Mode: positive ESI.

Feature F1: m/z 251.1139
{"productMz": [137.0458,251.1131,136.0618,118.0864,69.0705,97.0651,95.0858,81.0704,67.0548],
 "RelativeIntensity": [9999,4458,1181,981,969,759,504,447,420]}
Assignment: C11H15N4O3+; most likely C11H14N4O3 as [M+H]+. No structure assigned. A better scan would help confirm this. RT 79 s.
Annotated peaks: m/z 67.0548 C5H7+; m/z 69.0705 C5H9+; m/z 81.0704 C6H9+; m/z 95.0858 C7H11+; m/z 97.0651 C6H9O+; m/z 118.0864 C5H12NO2+; m/z 137.0458 C5H5N4O+; m/z 251.1131 C11H15N4O3+ precursor
Candidates for C11H14N4O3 [M+H]+, with the chance of each: O=C(O)CCCCCn1cnc2c(=O)[nH]cnc21 (in silico), p=13%; Aristeromycin M, CC1CC(n2cnc3c(=O)[nH]cnc32)C(O)C1O, p=5%; none of these, p=82%

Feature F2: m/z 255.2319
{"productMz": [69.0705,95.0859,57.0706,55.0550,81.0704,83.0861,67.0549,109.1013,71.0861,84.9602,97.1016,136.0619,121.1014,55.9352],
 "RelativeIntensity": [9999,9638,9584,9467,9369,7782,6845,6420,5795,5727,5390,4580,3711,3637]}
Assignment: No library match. No confident formula. Small ions: 109.1013 C8H13+, 97.1016 C7H13+, 95.0859 C7H11+, 83.0861 C6H11+, 81.0704 C6H9+, 71.0861 C5H11+, 69.0705 C5H9+, 67.0549 C5H7+, 57.0706 C4H9+, 55.0550 C4H7+. RT 75 s.

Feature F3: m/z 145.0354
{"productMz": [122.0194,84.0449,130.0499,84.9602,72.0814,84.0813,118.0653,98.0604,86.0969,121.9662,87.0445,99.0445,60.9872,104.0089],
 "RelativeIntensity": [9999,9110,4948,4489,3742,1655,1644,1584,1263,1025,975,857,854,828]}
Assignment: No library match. No confident formula. Small ions: 87.0445 C4H7O2+. RT 72 s.

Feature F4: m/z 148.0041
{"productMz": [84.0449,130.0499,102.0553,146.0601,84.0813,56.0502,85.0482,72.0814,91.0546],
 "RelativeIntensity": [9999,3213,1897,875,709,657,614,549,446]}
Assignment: Best ion formula, uncertain: C2H7NNaO3S+. Another ion of the same compound would help confirm this. Much of the strong signal is not assigned to this ion. RT 72 s.

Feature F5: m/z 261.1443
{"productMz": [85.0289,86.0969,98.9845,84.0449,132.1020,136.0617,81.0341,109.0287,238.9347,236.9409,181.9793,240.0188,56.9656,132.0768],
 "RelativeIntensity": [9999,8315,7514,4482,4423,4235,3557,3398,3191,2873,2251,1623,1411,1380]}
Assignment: Best ion formula, uncertain: C11H21N2O5+. Likely class: Carboxylic acids and derivatives. RT 71 s.
Annotated peaks: m/z 81.0341 C5H5O+; m/z 84.0449 C4H6NO+; m/z 85.0289 C4H5O2+; m/z 86.0969 C5H12N+; m/z 109.0287 C6H5O2+; m/z 132.1020 C6H14NO2+; m/z 136.0617 C4H10NO4+
Candidates for C11H20N2O5 [M+H]+, with the chance of each: gamma-Glu-Ile, CCC(C)C(NC(=O)CCC(N)C(=O)O)C(=O)O, p=22%; 2-[[(4S)-4-amino-4-carboxybutanoyl]amino]hexanoic acid, CCCCC(NC(=O)CCC(N)C(=O)O)C(=O)O, p=8%; gamma-Glutamylleucine, CC(C)CC(NC(=O)CCC(N)C(=O)O)C(=O)O, p=6%; none of these, p=64%

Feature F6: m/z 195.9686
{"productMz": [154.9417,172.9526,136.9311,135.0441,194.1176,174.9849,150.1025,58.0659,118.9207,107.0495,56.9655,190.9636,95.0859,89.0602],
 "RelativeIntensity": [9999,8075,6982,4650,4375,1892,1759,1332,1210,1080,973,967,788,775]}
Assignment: Likely metal adduct ion. RT 73 s.

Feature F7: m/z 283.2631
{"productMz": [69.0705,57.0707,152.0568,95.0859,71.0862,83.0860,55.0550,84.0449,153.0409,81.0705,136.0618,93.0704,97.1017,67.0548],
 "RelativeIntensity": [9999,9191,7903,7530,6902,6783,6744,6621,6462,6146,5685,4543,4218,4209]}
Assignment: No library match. No confident formula. Small ions: 97.1017 C7H13+, 95.0859 C7H11+, 83.0860 C6H11+, 81.0705 C6H9+, 71.0862 C5H11+, 69.0705 C5H9+, 67.0548 C5H7+, 57.0707 C4H9+, 55.0550 C4H7+. RT 73 s.

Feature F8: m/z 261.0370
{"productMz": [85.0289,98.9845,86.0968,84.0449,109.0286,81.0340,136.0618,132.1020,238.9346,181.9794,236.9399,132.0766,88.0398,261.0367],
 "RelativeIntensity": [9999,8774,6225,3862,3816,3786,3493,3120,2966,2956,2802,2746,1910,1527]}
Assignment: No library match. No confident formula. Mass differences fit C6H10O5 to 98.9845. Small ions: 109.0286 C6H5O2+, 88.0398 C3H6NO2+, 85.0289 C4H5O2+, 84.0449 C4H6NO+, 81.0340 C5H5O+. RT 65 s.

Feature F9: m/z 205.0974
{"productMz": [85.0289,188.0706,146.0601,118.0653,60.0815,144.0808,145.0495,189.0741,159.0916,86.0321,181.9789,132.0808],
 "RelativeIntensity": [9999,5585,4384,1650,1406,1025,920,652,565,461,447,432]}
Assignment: Likely Tryptophan, NC(Cc1c[nH]c2ccccc12)C(=O)O (C11H12N2O2, [M+H]+). Likely class: Indoles and derivatives. RT 64 s.
Annotated peaks: m/z 85.0289 C4H5O2+; m/z 118.0653 C8H8N+ loss of C3H5NO2; m/z 132.0808 C9H10N+ loss of C2H3NO2; m/z 144.0808 C10H10N+ loss of CH3NO2; m/z 146.0601 C9H8NO+ loss of C2H5NO; m/z 159.0916 C10H11N2+ tryptophan immonium; m/z 188.0706 C11H10NO2+ loss of NH3
Candidates for C11H12N2O2 [M+H]+, with the chance of each: Tryptophan, NC(Cc1c[nH]c2ccccc12)C(=O)O, p=82%; none of these, p=18%

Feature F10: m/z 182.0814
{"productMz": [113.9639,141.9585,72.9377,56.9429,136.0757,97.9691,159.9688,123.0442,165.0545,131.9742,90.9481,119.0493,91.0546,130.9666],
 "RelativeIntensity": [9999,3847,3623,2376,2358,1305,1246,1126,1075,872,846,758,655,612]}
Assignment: Ion formula C9H12NO3+; adduct and structure open. Much of the strong signal is not assigned to this ion. RT 76 s.

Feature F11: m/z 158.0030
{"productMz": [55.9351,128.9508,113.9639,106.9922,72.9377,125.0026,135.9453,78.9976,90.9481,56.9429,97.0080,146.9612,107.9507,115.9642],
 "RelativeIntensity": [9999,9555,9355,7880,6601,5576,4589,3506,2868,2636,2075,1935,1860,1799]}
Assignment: Likely inorganic or metal-containing ion. RT 76 s.

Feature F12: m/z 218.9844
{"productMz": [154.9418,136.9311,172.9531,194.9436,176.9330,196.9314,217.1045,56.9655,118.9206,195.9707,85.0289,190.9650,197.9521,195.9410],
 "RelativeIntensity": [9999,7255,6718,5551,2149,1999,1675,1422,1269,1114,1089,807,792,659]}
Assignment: Likely inorganic or metal-containing ion. RT 79 s.

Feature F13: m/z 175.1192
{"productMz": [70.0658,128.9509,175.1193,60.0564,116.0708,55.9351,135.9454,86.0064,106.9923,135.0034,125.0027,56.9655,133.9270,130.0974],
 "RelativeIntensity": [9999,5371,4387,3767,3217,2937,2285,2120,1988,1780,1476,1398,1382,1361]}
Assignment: Likely Arginine, NC(N)=NCCCC(N)C(=O)O (C6H14N4O2, [M+H]+). Much of the strong signal is not assigned to this ion. RT 67 s.

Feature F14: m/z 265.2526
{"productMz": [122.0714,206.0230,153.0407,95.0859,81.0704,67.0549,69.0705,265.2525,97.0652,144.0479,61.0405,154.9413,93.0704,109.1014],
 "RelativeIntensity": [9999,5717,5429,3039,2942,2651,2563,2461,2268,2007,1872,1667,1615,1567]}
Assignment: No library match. No confident formula. Small ions: 109.1014 C8H13+, 97.0652 C6H9O+, 95.0859 C7H11+, 93.0704 C7H9+, 81.0704 C6H9+, 69.0705 C5H9+, 67.0549 C5H7+. RT 73 s.

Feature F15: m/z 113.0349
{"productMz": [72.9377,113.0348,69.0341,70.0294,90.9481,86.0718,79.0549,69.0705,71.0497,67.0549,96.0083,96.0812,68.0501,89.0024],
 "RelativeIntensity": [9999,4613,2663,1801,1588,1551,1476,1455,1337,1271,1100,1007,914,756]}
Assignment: Best ion formula, uncertain: C4H5N2O2+. A better scan would help confirm this. RT 74 s.

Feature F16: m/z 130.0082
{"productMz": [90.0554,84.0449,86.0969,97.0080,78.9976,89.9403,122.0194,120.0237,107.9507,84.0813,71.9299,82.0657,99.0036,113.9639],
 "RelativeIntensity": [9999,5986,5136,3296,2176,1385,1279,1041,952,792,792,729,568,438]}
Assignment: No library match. No confident formula. RT 79 s.

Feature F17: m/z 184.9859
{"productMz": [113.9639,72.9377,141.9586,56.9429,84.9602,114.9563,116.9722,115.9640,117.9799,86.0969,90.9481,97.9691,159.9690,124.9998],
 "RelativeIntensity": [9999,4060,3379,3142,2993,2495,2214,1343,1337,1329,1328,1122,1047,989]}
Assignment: Likely inorganic or metal-containing ion. RT 67 s.

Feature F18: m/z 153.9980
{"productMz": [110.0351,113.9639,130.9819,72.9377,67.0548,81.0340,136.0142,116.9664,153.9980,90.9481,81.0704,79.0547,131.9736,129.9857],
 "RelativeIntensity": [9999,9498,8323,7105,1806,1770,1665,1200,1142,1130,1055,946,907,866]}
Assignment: Likely inorganic or metal-containing ion. A better scan would help confirm this. RT 75 s.

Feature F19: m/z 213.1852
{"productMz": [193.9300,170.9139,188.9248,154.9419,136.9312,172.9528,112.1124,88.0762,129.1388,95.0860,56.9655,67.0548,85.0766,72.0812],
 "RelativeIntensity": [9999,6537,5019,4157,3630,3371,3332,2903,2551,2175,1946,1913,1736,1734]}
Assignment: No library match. No confident formula. Small ions: 95.0860 C7H11+, 67.0548 C5H7+. RT 65 s.

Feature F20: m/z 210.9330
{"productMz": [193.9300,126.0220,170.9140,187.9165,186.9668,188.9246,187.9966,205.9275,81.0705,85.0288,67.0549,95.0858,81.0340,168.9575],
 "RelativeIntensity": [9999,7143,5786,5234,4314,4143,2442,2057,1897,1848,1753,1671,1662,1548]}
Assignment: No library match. No confident formula. RT 65 s.

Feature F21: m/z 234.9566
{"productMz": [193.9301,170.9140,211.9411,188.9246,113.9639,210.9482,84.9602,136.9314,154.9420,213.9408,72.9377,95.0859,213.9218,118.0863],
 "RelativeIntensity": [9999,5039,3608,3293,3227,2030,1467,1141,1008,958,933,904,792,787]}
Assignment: Likely inorganic or metal-containing ion. RT 67 s.

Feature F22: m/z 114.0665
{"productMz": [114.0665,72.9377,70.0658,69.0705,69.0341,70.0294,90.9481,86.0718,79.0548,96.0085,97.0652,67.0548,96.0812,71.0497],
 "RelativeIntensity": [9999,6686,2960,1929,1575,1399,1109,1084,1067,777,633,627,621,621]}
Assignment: Best ion formula, uncertain: C4H8N3O+. A better scan would help confirm this. RT 66 s.

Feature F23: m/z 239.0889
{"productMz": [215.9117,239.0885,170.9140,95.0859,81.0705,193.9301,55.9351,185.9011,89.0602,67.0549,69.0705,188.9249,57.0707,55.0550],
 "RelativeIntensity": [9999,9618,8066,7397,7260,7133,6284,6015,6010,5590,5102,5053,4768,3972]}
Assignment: Best ion formula, uncertain: C10H16NaO5+. The call may need more than this one scan. RT 68 s.

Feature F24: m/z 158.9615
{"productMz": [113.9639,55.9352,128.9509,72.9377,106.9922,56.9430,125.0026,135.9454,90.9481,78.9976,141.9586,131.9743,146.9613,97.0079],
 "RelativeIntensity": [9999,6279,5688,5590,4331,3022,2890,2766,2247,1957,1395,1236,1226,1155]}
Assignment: Likely inorganic or metal-containing ion. RT 74 s.

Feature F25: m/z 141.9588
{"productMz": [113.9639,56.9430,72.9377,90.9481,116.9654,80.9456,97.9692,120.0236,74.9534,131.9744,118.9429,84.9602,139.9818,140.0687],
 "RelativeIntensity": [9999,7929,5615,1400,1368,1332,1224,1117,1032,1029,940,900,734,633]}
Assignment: Likely iron adduct ion: FeC3H4NO2+. RT 67 s.

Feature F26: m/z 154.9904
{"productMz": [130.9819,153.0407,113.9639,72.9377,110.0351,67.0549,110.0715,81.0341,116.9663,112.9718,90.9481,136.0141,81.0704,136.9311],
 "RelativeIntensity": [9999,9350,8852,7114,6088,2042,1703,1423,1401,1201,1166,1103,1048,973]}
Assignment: Likely iron adduct ion: FeC4H7N2O+. A better scan would help confirm this. RT 72 s.

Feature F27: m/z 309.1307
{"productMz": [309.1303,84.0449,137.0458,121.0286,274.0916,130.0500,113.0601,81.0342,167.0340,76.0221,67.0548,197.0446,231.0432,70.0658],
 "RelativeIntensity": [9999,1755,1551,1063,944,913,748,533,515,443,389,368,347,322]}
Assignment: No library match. No confident formula. Small ions: 130.0500 C5H8NO3+, 113.0601 C6H9O2+, 84.0449 C4H6NO+, 81.0342 C5H5O+, 70.0658 C4H8N+, 67.0548 C5H7+. RT 77 s.

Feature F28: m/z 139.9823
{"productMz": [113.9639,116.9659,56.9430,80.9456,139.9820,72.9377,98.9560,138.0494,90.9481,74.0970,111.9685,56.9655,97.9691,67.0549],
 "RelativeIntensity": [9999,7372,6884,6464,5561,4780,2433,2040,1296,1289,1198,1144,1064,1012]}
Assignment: Likely inorganic or metal-containing ion. RT 72 s.

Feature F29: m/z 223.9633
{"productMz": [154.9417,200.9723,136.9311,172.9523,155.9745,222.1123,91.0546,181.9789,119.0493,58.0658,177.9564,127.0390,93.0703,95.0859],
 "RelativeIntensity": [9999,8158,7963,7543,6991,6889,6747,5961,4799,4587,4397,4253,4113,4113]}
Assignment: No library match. No confident formula. RT 68 s.

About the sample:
Species: Mus musculus
Acquired on: Q Exactive
Sample: extract: methanol-water (1:1); latitude and longitude as deposited: 35.19 N, 97.44 W; material: heart slices; method: C8 column, positive mode, Q Exactive
Dataset: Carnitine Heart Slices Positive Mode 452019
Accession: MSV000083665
